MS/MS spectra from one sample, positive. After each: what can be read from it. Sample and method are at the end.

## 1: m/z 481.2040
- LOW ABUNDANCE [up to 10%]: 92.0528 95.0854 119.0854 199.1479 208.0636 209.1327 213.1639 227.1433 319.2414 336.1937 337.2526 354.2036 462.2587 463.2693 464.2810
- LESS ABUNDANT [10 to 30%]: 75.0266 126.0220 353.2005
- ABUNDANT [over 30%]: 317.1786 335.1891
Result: Tentative composition C22H34NaO10+. The call may need more than this one scan. It comes off at 4.8 min.

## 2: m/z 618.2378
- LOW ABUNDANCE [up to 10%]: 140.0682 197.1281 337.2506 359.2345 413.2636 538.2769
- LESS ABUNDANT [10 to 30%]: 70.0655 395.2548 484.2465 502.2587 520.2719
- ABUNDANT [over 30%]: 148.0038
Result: [M+Na]+ of C26H45NO10S2; a weak lead is 3-Sulfocholyltaurine, CC(CCC(=O)NCCS(=O)(=O)O)C1CCC2C3C(O)CC4CC(OS(=O)(=O)O)CCC4(C)C3CC(O)C12C or something close to it. Likely class: Steroids and steroid derivatives. It comes off at 4.8 min.
Fragment ions: 520.2719: C26H43NNaO6S+ loss of H2O4S | 70.0655: C4H8N+
Ranked candidates for C26H45NO10S2 [M+Na]+: 3-Sulfocholyltaurine, CC(CCC(=O)NCCS(=O)(=O)O)C1CCC2C3C(O)CC4CC(OS(=O)(=O)O)CCC4(C)C3CC(O)C12C (0.14) | CC(CCC(=O)NCCS(=O)(=O)O)C1CCC2C3C(OS(=O)(=O)O)CC4CC(O)CCC4(C)C3CC(O)C12C (0.09) | CC(CCC(=O)NCCS(=O)(=O)O)C1CCC2C3C(OS(=O)(=O)O)C(O)C4CC(O)CCC4(C)C3CCC12C (0.07) | not listed (0.70)

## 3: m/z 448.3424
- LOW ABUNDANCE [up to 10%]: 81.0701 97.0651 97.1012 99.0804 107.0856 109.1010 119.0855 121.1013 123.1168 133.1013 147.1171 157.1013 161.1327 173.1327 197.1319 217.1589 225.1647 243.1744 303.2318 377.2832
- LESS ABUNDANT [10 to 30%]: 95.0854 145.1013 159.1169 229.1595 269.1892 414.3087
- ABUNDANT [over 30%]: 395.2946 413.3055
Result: [M+NH4]+ of C27H42O4; a weak lead is CC(CCCC(C)C1CCC2C3C(O)CC4=CC(=O)CCC4(C)C3CCC12C)C(=O)O or something close to it. Likely class: Steroids and steroid derivatives. It comes off at 4.9 min.
Fragment ions: 413.3055: C27H41O3+ loss of H2O + NH3 | 395.2946: C27H39O2+ loss of 2 H2O + NH3 | 377.2832: C27H37O+ loss of H9NO3 | 303.2318: C20H31O2+ loss of C7H15NO2 | 243.1744: C17H23O+ | 229.1595: C16H21O+ | 225.1647: C17H21+ | 217.1589: C15H21O+ | 197.1319: C15H17+ | 173.1327: C13H17+ | 161.1327: C12H17+ | 159.1169: C12H15+ | 157.1013: C12H13+ | 147.1171: C11H15+ | 145.1013: C11H13+ | 133.1013: C10H13+ | 123.1168: C9H15+ | 121.1013: C9H13+ | 119.0855: C9H11+ | 109.1010: C8H13+ | 107.0856: C8H11+ | 99.0804: C6H11O+ | 97.1012: C7H13+ | 97.0651: C6H9O+ | 95.0854: C7H11+ | 81.0701: C6H9+
Ranked candidates for C27H42O4 [M+NH4]+: CC(CCCC(C)C1CCC2C3C(O)CC4=CC(=O)CCC4(C)C3CCC12C)C(=O)O (0.28) | not listed (0.72)

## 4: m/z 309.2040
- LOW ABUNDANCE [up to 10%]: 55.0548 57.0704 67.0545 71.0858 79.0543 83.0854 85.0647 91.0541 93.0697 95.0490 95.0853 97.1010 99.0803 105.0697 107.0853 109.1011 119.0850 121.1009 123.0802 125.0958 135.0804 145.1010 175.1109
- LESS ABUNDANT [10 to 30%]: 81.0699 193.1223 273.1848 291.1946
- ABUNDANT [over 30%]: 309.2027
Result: Tentative composition C16H30NaO4+. This scan alone may not settle the call. It comes off at 4.9 min.
Fragment ions: 309.2027: C16H30NaO4+ precursor | 145.1010: C11H13+ loss of C5H17NaO4 | 135.0804: C9H11O+ loss of C7H19NaO3 | 125.0958: C8H13O+ loss of C8H17NaO3 | 123.0802: C8H11O+ loss of C8H19NaO3 | 121.1009: C9H13+ loss of C7H17NaO4 | 119.0850: C9H11+ loss of C7H19NaO4 | 109.1011: C8H13+ | 107.0853: C8H11+ | 105.0697: C8H9+ | 99.0803: C6H11O+ | 97.1010: C7H13+ | 95.0853: C7H11+ | 95.0490: C6H7O+ | 93.0697: C7H9+ | 91.0541: C7H7+ | 85.0647: C5H9O+ | 83.0854: C6H11+ | 81.0699: C6H9+ | 79.0543: C6H7+ | 71.0858: C5H11+ | 67.0545: C5H7+ | 57.0704: C4H9+ | 55.0548: C4H7+

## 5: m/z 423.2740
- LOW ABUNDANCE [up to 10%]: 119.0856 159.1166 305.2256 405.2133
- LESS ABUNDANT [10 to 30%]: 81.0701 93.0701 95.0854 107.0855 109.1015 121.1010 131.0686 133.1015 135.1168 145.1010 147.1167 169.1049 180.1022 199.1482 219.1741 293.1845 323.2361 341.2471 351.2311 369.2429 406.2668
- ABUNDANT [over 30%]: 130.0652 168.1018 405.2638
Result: Ion C24H39O6+, likely [M+H]+ of C24H38O6; structure open. This scan alone may not settle the call. It comes off at 4.9 min.
Fragment ions: 405.2638: C24H37O5+ loss of H2O | 369.2429: C24H33O3+ loss of 3 H2O | 351.2311: C24H31O2+ loss of H8O4 | 341.2471: C23H33O2+ loss of CH6O4 | 323.2361: C23H31O+ loss of CH8O5 | 305.2256: C23H29+ loss of CH10O6 | 219.1741: C15H23O+ | 199.1482: C15H19+ | 159.1166: C12H15+ | 147.1167: C11H15+ | 145.1010: C11H13+ | 135.1168: C10H15+ | 133.1015: C10H13+ | 121.1010: C9H13+ | 119.0856: C9H11+ | 109.1015: C8H13+ | 107.0855: C8H11+ | 95.0854: C7H11+ | 93.0701: C7H9+ | 81.0701: C6H9+

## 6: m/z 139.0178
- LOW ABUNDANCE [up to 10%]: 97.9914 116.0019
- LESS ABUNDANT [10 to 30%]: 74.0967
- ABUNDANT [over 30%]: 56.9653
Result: Reads as inorganic or metal-containing ion. It comes off at 4.9 min.

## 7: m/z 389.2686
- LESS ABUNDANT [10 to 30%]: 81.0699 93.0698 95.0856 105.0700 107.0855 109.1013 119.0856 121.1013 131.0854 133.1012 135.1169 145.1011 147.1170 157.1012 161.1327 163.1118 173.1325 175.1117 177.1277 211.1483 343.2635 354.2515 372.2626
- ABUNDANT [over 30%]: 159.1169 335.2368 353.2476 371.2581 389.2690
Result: Likely CC(CCC(=O)O)C1CCC2C3C(O)C(O)C4CC(O)CCC4(C)C3CC(O)C12C or a close isomer (C24H40O6, [M+H-2H2O]+). Likely class: Steroids and steroid derivatives. It comes off at 4.9 min.
Fragment ions: 389.2690: C24H37O4+ precursor | 371.2581: C24H35O3+ loss of H2O | 353.2476: C24H33O2+ loss of 2 H2O | 343.2635: C23H35O2+ loss of CH2O2 | 335.2368: C24H31O+ loss of 3 H2O | 211.1483: C16H19+ loss of C8H18O4 | 177.1277: C12H17O+ | 175.1117: C12H15O+ | 173.1325: C13H17+ | 163.1118: C11H15O+ | 161.1327: C12H17+ | 159.1169: C12H15+ | 157.1012: C12H13+ | 147.1170: C11H15+ | 145.1011: C11H13+ | 135.1169: C10H15+ | 133.1012: C10H13+ | 131.0854: C10H11+ | 121.1013: C9H13+ | 119.0856: C9H11+ | 109.1013: C8H13+ | 107.0855: C8H11+ | 105.0700: C8H9+ | 95.0856: C7H11+ | 93.0698: C7H9+ | 81.0699: C6H9+
Ranked candidates: 3beta,7alpha,12alpha-Trihydroxychol-5-en-24-oic Acid, CC(CCC(=O)O)C1CCC2C3C(O)C=C4CC(O)CCC4(C)C3CC(O)C12C as [M+H-H2O]+ (0.11) | CC(CCC(=O)O)C1CCC2C3C(O)C(O)C4CC(O)CCC4(C)C3CC(O)C12C as [M+H-2H2O]+ (0.05) | CC(CCC(=O)O)C1CCC2C3C(=O)C(O)C4CC(O)CCC4(C)C3CCC12C as [M+H-H2O]+ (0.04) | not listed (0.80)

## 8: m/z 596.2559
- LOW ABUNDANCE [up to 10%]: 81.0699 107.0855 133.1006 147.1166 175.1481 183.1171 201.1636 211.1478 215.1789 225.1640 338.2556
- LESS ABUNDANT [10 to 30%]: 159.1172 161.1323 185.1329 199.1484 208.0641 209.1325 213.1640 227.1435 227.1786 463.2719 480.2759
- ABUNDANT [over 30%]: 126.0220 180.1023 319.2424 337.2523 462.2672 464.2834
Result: The ion is C26H46NO10S2+. Likely class: Steroids and steroid derivatives. It comes off at 4.9 min.
Fragment ions: 337.2523: C24H33O+ | 319.2424: C24H31+ | 227.1786: C17H23+ | 227.1435: C16H19O+ | 225.1640: C17H21+ | 215.1789: C16H23+ | 213.1640: C16H21+ | 211.1478: C16H19+ | 209.1325: C16H17+ | 208.0641: C7H14NO4S+ | 201.1636: C15H21+ | 199.1484: C15H19+ | 185.1329: C14H17+ | 183.1171: C14H15+ | 180.1023: C10H14NO2+ | 175.1481: C13H19+ | 161.1323: C12H17+ | 159.1172: C12H15+ | 147.1166: C11H15+ | 133.1006: C10H13+ | 126.0220: C2H8NO3S+ | 107.0855: C8H11+ | 81.0699: C6H9+

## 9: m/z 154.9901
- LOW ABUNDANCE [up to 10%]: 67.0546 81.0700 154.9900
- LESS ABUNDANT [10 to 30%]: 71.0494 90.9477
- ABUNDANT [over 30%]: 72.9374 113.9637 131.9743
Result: Reads as inorganic or metal-containing ion. It comes off at 4.9 min.

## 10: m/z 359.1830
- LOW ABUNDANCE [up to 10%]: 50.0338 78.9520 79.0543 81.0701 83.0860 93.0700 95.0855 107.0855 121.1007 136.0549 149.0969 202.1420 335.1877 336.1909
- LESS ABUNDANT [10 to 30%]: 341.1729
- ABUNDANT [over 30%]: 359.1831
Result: Tentative composition C19H28NaO5+. It comes off at 4.9 min.
Fragment ions: 359.1831: C19H28NaO5+ precursor | 341.1729: C19H26NaO4+ loss of H2O | 149.0969: C10H13O+ | 121.1007: C9H13+ | 107.0855: C8H11+ | 95.0855: C7H11+ | 93.0700: C7H9+ | 83.0860: C6H11+ | 81.0701: C6H9+ | 79.0543: C6H7+

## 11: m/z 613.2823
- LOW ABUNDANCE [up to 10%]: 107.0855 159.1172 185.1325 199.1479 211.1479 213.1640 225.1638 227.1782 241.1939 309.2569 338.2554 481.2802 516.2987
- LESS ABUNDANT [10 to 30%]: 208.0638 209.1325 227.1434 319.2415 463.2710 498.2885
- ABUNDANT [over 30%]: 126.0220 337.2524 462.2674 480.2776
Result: The ion is C26H49N2O10S2+. It comes off at 5.0 min.

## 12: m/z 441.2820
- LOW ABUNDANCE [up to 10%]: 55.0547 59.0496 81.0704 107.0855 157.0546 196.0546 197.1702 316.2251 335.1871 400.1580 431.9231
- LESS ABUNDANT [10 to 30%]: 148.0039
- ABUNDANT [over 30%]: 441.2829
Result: By mass alone: 107.0855 C8H11+, 81.0704 C6H9+, 59.0496 C3H7O+, 55.0547 C4H7+. No confident formula. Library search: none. It comes off at 5.0 min.

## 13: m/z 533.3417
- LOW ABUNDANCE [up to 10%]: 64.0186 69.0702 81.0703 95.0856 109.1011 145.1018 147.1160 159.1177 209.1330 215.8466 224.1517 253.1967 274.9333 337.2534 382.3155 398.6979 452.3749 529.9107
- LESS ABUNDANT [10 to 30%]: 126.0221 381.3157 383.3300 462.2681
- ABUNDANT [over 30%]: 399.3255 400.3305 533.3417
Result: Tentative composition C29H50NaO7+. This scan alone may not settle the call. It comes off at 5.0 min.
Fragment ions: 533.3417: C29H50NaO7+ precursor | 399.3255: C27H43O2+ loss of C2H7NaO5 | 383.3300: C27H43O+ loss of C2H7NaO6 | 381.3157: C27H41O+ loss of C2H9NaO6 | 209.1330: C16H17+ | 159.1177: C12H15+ | 145.1018: C11H13+ | 109.1011: C8H13+ | 95.0856: C7H11+ | 81.0703: C6H9+ | 69.0702: C5H9+

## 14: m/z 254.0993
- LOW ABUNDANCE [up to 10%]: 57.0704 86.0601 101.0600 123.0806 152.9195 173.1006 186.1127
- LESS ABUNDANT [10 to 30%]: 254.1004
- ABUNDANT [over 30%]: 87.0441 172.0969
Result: Tentatively 2-[acetyl(2-acetyloxyethyl)amino]ethyl acetate, CC(=O)OCCN(CCOC(C)=O)C(C)=O (C10H17NO5, [M+Na]+). Likely class: Carboxylic acids and derivatives. It comes off at 5.1 min.
Fragment ions: 254.1004: C10H17NNaO5+ precursor | 186.1127: C9H16NO3+ loss of CHNaO2 | 172.0969: C8H14NO3+ loss of C2H3NaO2 | 101.0600: C5H9O2+ loss of C5H8NNaO3 | 87.0441: C4H7O2+ loss of C6H10NNaO3
Ranked candidates for C10H17NO5 [M+Na]+: 2-[acetyl(2-acetyloxyethyl)amino]ethyl acetate, CC(=O)OCCN(CCOC(C)=O)C(C)=O (0.65) | not listed (0.35)

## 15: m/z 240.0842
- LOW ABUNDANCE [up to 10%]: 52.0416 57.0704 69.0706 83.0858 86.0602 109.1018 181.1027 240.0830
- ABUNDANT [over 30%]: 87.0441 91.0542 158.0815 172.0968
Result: Tentative composition C9H15NNaO5+. This ion alone may not settle the call. It comes off at 5.1 min.
Fragment ions: 240.0830: C9H15NNaO5+ precursor | 172.0968: C8H14NO3+ loss of CHNaO2 | 158.0815: C7H12NO3+ loss of C2H3NaO2 | 91.0542: C7H7+ loss of C2H8NNaO5 | 87.0441: C4H7O2+ loss of C5H8NNaO3 | 86.0602: C4H8NO+ loss of C5H7NaO4

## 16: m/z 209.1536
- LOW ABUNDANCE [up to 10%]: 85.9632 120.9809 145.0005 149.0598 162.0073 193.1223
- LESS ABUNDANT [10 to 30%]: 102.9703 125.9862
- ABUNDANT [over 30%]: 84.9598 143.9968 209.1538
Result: The ion is C13H21O2+. This ion alone may not settle the call. Some main peaks are unassigned, so the spectrum may be mixed. It comes off at 5.1 min.

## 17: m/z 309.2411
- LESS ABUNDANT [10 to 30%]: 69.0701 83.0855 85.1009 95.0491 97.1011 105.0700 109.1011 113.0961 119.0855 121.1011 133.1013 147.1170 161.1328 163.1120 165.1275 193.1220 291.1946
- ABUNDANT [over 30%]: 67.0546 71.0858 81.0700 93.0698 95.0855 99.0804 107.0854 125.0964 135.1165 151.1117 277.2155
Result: Tentatively the lipid FA 18:3;O methyl ester (C19H32O3, [M+H]+). It comes off at 5.1 min.
Fragment ions: 277.2155: C18H29O2+ loss of CH4O | 193.1220: C12H17O2+ loss of C7H16O | 165.1275: C11H17O+ loss of C8H16O2 | 163.1120: C11H15O+ loss of C8H18O2 | 161.1328: C12H17+ loss of C7H16O3 | 151.1117: C10H15O+ loss of C9H18O2 | 147.1170: C11H15+ loss of C8H18O3 | 135.1165: C10H15+ loss of C9H18O3 | 133.1013: C10H13+ loss of C9H20O3 | 125.0964: C8H13O+ loss of C11H20O2 | 121.1011: C9H13+ loss of C10H20O3 | 119.0855: C9H11+ loss of C10H22O3 | 113.0961: C7H13O+ loss of C12H20O2 | 109.1011: C8H13+ | 107.0854: C8H11+ | 105.0700: C8H9+ | 99.0804: C6H11O+ | 97.1011: C7H13+ | 95.0855: C7H11+ | 95.0491: C6H7O+ | 93.0698: C7H9+ | 85.1009: C6H13+ | 83.0855: C6H11+ | 81.0700: C6H9+ | 71.0858: C5H11+ | 69.0701: C5H9+ | 67.0546: C5H7+

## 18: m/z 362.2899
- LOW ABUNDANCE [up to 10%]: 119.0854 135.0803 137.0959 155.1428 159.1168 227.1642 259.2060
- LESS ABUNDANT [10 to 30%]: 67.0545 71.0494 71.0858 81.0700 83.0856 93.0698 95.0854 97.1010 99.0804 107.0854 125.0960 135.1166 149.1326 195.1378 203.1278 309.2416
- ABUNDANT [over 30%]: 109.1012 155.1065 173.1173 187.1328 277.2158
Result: Ion C19H40NO5+, likely [M+NH4]+ of C19H36O5; structure open. Likely class: Fatty Acyls. It comes off at 5.1 min.
Fragment ions: 309.2416: C19H33O3+ loss of 2 H2O + NH3 | 277.2158: C18H29O2+ loss of CH11NO3 | 259.2060: C18H27O+ loss of CH13NO4 | 203.1278: C10H19O4+ loss of C9H21NO | 195.1378: C12H19O2+ loss of C7H21NO3 | 187.1328: C10H19O3+ loss of C9H21NO2 | 173.1173: C9H17O3+ loss of C10H23NO2 | 159.1168: C12H15+ | 155.1428: C10H19O+ | 155.1065: C9H15O2+ | 149.1326: C11H17+ | 137.0959: C9H13O+ | 135.1166: C10H15+ | 135.0803: C9H11O+ | 125.0960: C8H13O+ | 119.0854: C9H11+ | 109.1012: C8H13+ | 107.0854: C8H11+ | 99.0804: C6H11O+ | 97.1010: C7H13+ | 95.0854: C7H11+ | 93.0698: C7H9+ | 83.0856: C6H11+ | 81.0700: C6H9+ | 71.0858: C5H11+ | 71.0494: C4H7O+ | 67.0545: C5H7+

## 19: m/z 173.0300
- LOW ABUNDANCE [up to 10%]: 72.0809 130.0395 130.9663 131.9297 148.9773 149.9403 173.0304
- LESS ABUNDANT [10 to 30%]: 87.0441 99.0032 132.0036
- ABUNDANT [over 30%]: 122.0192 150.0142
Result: No confident formula. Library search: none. It comes off at 5.1 min.

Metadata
Organism or sample type: Mus musculus
Mass spectrometer: Q Exactive
Preparation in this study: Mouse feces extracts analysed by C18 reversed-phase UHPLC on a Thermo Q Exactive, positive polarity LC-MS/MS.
Material: feces
Medium: high-fat diet
Title: SEED - Fpr1
